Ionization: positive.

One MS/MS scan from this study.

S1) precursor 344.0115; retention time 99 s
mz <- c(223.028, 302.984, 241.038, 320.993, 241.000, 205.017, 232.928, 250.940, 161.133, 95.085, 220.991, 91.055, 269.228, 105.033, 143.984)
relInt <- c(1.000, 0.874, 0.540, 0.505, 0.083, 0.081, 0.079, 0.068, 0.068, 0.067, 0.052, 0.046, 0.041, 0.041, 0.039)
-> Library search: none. Formula: undetermined. Low-mass fragments fit 95.085 C7H11+.
